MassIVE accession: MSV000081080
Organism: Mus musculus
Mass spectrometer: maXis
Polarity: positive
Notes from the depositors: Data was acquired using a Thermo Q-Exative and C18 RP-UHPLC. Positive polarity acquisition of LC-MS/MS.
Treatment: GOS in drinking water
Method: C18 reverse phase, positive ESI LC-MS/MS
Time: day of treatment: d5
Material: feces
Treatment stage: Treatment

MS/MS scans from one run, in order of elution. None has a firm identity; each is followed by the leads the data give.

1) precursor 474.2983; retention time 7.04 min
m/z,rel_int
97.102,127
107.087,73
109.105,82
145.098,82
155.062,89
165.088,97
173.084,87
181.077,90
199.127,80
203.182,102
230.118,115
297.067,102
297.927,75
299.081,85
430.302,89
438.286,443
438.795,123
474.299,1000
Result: Best ion formula, uncertain: C24H45NO6P+.

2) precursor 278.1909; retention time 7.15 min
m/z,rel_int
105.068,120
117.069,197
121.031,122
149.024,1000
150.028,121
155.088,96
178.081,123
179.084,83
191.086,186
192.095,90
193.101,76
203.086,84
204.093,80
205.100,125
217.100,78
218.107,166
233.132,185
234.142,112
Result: Composition C20H24N+; not identified further. Some main peaks are unassigned, so the spectrum may be mixed.

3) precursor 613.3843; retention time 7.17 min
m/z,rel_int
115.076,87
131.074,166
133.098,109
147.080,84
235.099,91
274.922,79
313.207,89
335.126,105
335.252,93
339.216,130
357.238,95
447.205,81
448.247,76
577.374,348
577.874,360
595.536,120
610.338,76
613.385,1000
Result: By mass alone: 115.076 C6H11O2+. Formula: undetermined. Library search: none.

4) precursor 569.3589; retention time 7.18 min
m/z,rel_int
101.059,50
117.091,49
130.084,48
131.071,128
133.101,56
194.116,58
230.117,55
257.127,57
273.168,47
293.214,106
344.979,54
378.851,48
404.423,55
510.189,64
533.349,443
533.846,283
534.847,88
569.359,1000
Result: By mass alone: 133.101 C10H13+, 131.071 C6H11O3+, 117.091 C6H13O2+. Formula: undetermined. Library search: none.

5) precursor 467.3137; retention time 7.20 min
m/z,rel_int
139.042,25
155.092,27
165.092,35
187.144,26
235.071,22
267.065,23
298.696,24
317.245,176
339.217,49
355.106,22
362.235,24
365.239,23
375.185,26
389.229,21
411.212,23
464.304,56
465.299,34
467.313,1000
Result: By mass alone: 165.092 C10H13O2+, 155.092 C6H11N4O+. Formula: undetermined. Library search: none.

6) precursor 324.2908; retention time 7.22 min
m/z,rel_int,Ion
79.054,96,C6H7+
81.068,229,
91.054,89,C7H7+
93.069,528,C7H9+
95.085,1000,C7H11+
98.061,178,
105.070,181,C8H9+
107.085,177,C8H11+
109.101,456,C8H13+
119.085,336,C9H11+
121.103,201,
123.118,128,C9H15+
133.102,235,C10H13+
135.117,160,C10H15+
175.150,106,
182.157,89,
306.278,567,C20H36NO+ loss of H2O
307.272,130,
Result: C20H38NO2+; most likely C20H37NO2 as [M+H]+. No structure assigned. Estimated probability 0.95.

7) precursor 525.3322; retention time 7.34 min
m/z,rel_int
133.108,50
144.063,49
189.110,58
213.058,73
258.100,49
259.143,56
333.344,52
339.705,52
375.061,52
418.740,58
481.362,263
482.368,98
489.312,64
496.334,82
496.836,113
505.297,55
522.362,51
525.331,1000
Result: Neutral losses: 2 H2O to 489.312. Formula: undetermined. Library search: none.

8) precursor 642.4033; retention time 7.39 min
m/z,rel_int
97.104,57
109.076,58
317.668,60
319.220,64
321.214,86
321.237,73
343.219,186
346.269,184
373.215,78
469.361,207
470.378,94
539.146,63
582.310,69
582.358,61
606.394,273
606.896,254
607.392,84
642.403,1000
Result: By mass alone: 109.076 C6H9N2+. Formula: undetermined. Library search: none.

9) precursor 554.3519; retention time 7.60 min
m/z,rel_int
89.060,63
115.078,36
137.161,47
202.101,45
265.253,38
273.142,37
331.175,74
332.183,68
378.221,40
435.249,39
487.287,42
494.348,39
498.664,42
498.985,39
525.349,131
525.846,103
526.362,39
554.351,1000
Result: By mass alone: 89.060 C4H9O2+. Often a marker: 89.060 (polyethylene glycol unit); isomers are possible. Formula: undetermined. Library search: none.

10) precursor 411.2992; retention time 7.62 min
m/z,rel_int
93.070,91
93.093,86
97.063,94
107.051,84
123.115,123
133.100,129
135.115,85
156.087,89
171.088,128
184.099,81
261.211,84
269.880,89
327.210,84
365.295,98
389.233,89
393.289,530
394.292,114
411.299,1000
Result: Best ion formula, uncertain: C26H39N2O2+. A better scan would help confirm this.

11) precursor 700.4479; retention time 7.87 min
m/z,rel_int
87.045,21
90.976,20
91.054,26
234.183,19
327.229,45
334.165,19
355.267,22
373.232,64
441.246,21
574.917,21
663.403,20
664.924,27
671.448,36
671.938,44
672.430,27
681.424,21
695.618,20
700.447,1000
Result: By mass alone: 91.054 C7H7+. Often a marker: 91.054 (benzyl or tropylium); isomers are possible. Formula: undetermined. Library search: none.

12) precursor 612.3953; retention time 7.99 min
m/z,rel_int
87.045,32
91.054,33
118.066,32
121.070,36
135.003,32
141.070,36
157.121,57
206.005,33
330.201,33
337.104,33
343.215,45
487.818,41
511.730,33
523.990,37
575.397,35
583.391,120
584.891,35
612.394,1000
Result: By mass alone: 141.070 C11H9+, 118.066 C8H8N+, 91.054 C7H7+. Often a marker: 91.054 (benzyl or tropylium); isomers are possible. Formula: undetermined. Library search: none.

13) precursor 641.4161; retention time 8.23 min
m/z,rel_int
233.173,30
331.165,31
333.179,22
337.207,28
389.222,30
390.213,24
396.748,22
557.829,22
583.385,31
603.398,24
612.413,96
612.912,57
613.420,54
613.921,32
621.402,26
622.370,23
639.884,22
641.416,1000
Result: Neutral losses: CO to 613.420. Formula: undetermined. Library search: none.

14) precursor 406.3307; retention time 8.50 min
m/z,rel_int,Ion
90.982,92,
108.043,105,
134.018,83,
136.014,92,
152.038,83,
182.966,125,
202.062,96,
213.126,89,
227.035,124,
241.199,83,
321.216,88,
327.231,102,
339.213,128,
340.219,88,
360.324,1000,C24H42NO+ loss of CH2O2
361.327,192,
392.284,87,
406.330,292,C25H44NO3+ precursor
Result: Composition C25H44NO3+; not identified further. A better scan would help confirm this. Estimated probability 0.93.

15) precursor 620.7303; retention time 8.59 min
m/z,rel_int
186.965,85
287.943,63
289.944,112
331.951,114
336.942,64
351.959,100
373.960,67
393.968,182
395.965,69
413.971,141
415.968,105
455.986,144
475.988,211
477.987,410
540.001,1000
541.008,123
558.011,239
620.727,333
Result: Reads as inorganic or metal-containing ion. Estimated probability 0.80.

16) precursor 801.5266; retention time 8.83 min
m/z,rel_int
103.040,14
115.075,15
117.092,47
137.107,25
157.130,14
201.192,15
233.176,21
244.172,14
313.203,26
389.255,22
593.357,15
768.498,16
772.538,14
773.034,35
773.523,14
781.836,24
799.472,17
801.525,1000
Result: By mass alone: 137.107 C8H13N2+, 103.040 C4H7O3+. Formula: undetermined. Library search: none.

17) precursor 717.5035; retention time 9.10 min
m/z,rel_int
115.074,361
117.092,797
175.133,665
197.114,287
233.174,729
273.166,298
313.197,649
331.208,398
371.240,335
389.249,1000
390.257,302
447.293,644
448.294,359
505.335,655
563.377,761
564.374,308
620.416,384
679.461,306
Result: By mass alone: 117.092 C6H13O2+. Formula: undetermined. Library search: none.

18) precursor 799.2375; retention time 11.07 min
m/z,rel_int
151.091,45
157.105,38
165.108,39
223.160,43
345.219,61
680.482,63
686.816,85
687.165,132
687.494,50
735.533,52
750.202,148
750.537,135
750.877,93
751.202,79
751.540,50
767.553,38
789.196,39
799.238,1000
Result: Formula: undetermined. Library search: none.

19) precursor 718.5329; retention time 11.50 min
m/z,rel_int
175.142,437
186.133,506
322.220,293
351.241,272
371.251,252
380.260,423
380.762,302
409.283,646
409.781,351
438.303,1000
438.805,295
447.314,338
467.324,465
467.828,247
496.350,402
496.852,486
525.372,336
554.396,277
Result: Best ion formula, uncertain: C39H77NO8P+. A better scan would help confirm this.

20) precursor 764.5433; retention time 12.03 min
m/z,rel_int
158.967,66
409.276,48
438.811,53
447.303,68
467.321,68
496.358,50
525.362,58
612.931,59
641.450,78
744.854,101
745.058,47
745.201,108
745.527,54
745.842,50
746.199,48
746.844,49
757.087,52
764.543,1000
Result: Best ion formula, uncertain: C40H79NO10P+.

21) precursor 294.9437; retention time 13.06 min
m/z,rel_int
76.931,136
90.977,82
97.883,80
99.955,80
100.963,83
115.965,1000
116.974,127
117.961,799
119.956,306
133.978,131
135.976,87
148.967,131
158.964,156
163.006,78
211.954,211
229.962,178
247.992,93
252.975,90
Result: Reads as inorganic or metal-containing ion. Estimated probability 0.65.

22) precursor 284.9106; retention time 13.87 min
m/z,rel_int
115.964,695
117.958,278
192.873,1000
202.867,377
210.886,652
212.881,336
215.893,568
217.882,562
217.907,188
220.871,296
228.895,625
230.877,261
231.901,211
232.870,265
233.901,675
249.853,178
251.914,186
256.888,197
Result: Reads as inorganic or metal-containing ion. Estimated probability 0.80.
